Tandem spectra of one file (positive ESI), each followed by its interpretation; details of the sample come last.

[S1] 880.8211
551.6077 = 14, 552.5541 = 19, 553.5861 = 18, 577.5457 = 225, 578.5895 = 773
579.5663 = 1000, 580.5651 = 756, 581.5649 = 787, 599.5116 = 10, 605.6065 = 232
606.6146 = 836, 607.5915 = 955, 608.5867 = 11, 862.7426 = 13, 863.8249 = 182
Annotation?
Tentative composition C55H108NO6+. The selected precursor is its M+2 isotope peak. Retention time: 28.6 min.

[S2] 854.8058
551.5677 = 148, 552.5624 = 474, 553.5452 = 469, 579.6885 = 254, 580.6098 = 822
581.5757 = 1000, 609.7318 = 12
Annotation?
Tentative composition C53H106NO6+. The selected precursor is its M+2 isotope peak. Retention time: 28.7 min.

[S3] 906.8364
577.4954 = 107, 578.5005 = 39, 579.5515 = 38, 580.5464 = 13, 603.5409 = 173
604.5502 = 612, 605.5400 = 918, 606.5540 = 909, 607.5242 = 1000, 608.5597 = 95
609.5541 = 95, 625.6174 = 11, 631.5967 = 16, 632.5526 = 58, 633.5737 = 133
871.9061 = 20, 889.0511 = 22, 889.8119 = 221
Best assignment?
Tentative composition C57H110NO6+. The selected precursor is its M+2 isotope peak. Retention time: 28.7 min.

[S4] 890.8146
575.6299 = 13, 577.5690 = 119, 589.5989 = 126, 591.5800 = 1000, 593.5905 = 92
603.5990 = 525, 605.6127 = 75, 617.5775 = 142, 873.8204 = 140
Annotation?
Tentative composition C56H108NO6+. A better scan would help confirm this. Retention time: 28.4 min.

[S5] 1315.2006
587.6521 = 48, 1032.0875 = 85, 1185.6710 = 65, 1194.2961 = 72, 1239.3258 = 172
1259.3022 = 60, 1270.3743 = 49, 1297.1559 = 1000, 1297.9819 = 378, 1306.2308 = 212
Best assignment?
Tentative composition C90H156NO4+. This ion alone may not settle the call. Retention time: 28.4 min.

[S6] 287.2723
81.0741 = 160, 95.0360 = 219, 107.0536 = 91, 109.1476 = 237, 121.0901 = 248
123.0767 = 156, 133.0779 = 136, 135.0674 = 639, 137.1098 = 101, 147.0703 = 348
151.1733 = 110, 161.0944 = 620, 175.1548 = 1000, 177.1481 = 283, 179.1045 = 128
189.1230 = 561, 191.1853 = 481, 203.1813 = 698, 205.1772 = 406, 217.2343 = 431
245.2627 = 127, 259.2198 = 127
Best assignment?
Composition C21H35+; not identified further. A better scan would help confirm this. Much of the strong signal is not assigned to this ion. Retention time: 28.5 min.

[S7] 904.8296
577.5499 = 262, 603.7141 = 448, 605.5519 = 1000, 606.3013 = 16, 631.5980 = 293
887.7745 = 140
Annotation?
Tentative composition C57H110NO6+. Retention time: 28.6 min.

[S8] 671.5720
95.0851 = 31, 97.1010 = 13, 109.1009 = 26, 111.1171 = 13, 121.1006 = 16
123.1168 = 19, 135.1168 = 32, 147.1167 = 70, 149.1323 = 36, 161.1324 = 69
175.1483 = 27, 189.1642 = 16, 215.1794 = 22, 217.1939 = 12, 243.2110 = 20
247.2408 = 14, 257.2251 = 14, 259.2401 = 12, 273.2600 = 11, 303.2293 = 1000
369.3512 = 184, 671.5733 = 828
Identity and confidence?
Tentatively the lipid CE 18:2 (C45H76O2, [M+Na]+). Retention time: 28.8 min.
Peak assignments: 147.1167: C11H15+; 161.1324: C12H17+; 303.2293: C18H32NaO2+; 369.3512: C27H45+; 671.5733: precursor

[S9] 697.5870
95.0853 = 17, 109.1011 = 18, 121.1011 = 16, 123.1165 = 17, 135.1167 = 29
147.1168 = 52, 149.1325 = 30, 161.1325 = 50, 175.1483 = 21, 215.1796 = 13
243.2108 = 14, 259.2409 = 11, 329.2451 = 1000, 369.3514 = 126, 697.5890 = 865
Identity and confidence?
Ion C47H78NaO2+, likely [M+Na]+ of C47H78O2; structure open. Class: Steroids and steroid derivatives. Retention time: 28.6 min.
Peak assignments: 147.1168: C11H15+; 161.1325: C12H17+; 329.2451: C20H34NaO2+; 369.3514: C27H45+; 697.5890: precursor

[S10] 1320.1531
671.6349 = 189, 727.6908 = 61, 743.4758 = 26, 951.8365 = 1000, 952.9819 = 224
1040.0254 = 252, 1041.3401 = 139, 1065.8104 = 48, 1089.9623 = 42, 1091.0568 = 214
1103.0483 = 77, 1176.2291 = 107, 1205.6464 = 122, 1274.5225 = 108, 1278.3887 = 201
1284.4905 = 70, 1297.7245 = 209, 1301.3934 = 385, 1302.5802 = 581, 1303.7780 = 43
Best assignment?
Composition C90H152NaO4+; not identified further. This ion alone may not settle the call. Retention time: 28.5 min.

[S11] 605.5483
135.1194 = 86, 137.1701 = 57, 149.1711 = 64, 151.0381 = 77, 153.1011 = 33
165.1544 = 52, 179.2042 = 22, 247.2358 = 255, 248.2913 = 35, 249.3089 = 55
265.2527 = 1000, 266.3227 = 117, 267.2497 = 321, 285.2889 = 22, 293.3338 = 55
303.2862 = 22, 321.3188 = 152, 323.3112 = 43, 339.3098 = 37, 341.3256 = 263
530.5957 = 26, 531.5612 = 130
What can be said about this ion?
Tentative composition C39H73O4+. Retention time: 28.6 min.

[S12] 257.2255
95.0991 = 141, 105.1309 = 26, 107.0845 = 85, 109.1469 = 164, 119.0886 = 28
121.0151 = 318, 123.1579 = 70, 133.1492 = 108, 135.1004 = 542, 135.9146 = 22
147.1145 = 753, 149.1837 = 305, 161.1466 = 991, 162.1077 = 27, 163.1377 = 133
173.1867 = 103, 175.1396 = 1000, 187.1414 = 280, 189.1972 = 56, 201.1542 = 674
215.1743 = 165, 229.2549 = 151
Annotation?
Composition C19H29+; not identified further. A better scan would help confirm this. Much of the strong signal is not assigned to this ion. Retention time: 28.5 min.

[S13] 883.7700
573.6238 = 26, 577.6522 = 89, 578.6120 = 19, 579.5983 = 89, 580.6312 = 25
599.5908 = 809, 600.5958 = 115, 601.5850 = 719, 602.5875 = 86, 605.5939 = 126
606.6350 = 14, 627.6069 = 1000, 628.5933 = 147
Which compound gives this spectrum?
Composition C55H104NaO6+; not identified further. A better scan would help confirm this. Retention time: 28.6 min.

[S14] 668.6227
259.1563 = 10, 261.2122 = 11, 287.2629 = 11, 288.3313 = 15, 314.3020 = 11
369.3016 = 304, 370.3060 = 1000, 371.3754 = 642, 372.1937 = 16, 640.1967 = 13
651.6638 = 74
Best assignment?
Tentative composition C45H80NO2+. The selected precursor is its M+2 isotope peak. Retention time: 28.5 min.

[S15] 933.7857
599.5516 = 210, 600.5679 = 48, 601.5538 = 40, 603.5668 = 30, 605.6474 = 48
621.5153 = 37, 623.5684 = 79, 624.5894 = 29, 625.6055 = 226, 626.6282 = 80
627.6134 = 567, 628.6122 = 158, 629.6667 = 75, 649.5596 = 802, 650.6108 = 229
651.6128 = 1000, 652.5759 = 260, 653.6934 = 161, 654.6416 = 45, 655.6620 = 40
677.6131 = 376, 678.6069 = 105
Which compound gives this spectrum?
Tentative composition C59H106NaO6+. This ion alone may not settle the call. Retention time: 28.3 min.

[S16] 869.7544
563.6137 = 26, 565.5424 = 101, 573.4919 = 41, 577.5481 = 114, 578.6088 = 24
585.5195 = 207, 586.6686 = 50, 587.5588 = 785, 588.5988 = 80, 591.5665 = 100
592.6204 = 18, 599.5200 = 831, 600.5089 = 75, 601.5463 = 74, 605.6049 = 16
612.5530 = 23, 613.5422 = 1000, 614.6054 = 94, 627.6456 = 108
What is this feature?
Composition C54H102NaO6+; not identified further. A better scan would help confirm this. Retention time: 28.4 min.

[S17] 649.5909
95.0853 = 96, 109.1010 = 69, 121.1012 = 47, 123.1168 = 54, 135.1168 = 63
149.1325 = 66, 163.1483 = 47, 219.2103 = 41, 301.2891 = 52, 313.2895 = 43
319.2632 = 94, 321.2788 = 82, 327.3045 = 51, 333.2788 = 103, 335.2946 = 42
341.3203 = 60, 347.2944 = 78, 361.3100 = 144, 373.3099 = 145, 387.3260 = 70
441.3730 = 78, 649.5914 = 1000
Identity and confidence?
Tentative composition C45H77O2+. Retention time: 28.5 min.
Peak assignments: 95.0853: C7H11+; 109.1010: C8H13+; 121.1012: C9H13+; 123.1168: C9H15+; 135.1168: C10H15+; 149.1325: C11H17+; 163.1483: C12H19+; 219.2103: C16H27+; 301.2891: C22H37+; 313.2895: C23H37+; 319.2632: C21H35O2+; 321.2788: C21H37O2+; 327.3045: C24H39+; 333.2788: C22H37O2+; 335.2946: C22H39O2+; 341.3203: C25H41+; 347.2944: C23H39O2+; 361.3100: C24H41O2+; 373.3099: C25H41O2+; 387.3260: C26H43O2+; 441.3730: C30H49O2+; 649.5914: precursor

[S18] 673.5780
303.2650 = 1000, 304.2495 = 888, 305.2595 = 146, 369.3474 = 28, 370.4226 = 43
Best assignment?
Tentative composition C45H76NaO2+. The selected precursor is its M+2 isotope peak. Retention time: 28.5 min.

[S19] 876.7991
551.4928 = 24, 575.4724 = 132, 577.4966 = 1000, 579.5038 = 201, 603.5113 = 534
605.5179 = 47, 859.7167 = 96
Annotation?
Tentative composition C55H106NO6+. Much of the strong signal is not assigned to this ion. Retention time: 28.3 min.

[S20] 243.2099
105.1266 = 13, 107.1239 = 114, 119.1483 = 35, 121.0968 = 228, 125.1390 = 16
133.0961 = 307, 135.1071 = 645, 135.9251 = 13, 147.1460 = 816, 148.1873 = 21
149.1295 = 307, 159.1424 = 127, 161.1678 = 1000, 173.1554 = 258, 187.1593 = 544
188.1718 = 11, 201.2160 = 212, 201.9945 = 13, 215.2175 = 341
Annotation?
Composition C18H27+; not identified further. A better scan would help confirm this. Much of the strong signal is not assigned to this ion. Retention time: 28.5 min.

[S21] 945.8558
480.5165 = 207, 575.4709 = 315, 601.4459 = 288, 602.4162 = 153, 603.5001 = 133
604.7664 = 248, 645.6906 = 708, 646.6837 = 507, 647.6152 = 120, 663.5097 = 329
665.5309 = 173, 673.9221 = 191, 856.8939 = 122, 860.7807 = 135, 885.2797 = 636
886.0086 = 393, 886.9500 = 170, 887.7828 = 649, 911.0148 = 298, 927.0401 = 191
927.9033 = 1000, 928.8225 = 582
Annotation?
Composition C59H113N2O6+; not identified further. This ion alone may not settle the call. Retention time: 28.6 min.

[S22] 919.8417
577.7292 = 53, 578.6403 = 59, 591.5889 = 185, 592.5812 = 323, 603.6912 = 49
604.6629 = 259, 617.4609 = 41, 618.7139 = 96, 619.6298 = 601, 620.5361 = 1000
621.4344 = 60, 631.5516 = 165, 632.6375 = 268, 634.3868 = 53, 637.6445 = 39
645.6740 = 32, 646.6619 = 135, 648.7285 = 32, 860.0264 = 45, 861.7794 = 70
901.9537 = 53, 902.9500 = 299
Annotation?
Tentative composition C57H111N2O6+. This ion alone may not settle the call. Retention time: 28.8 min.

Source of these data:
Species: Homo sapiens
Mass spectrometer: LTQ Velos ETD
Clinical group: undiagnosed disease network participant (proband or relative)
Material: blood plasma
Method: LC-MS/MS lipidomics positive mode
Data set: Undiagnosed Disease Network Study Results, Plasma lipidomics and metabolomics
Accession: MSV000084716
